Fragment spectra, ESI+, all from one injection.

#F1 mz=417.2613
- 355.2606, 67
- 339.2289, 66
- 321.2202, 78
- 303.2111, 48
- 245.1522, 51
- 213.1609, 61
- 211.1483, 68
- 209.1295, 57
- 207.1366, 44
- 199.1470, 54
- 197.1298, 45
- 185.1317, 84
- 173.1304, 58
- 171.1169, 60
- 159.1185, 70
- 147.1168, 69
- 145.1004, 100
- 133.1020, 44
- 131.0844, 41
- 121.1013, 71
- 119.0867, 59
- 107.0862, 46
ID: C25H37O5+; most likely C25H36O5 as [M+H]+. No structure assigned. Estimated probability 0.77. It comes off at 5.5 min.

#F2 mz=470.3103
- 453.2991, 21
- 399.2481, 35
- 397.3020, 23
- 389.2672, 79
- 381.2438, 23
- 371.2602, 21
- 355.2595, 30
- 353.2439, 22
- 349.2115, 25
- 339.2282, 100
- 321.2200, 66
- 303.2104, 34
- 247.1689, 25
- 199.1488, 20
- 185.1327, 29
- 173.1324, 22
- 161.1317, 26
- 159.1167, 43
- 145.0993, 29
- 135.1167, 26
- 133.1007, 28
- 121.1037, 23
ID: Assigned ions: 399.2481 C25H35O4+, 389.2672 C24H37O4+, 355.2595 C24H35O2+, 339.2282 C23H31O2+, 321.2200 C23H29O+, 159.1167 C12H15+. Best ion formula, uncertain: C25H44NO7+. Estimated probability 0.55. It comes off at 5.5 min.

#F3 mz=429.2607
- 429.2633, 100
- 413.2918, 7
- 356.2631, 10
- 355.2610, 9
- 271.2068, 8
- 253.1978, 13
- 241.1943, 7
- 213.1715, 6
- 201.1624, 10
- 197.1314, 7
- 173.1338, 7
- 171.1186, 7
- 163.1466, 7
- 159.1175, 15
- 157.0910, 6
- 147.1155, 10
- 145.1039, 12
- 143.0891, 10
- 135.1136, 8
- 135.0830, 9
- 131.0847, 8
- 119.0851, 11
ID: Mass differences fit C2H2O3 to 355.2610. Best ion formula, uncertain: C24H38NaO5+. Estimated probability 0.65. It comes off at 5.4 min.

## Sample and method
Source given for the study: animalia
Instrument: maXis
Preparation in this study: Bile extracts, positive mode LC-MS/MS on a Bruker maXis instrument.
Method: positive mode LC-MS/MS, maXis
Material: bile
Title: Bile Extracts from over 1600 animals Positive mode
Keywords: Bile Acids, Animals, Bile Salts
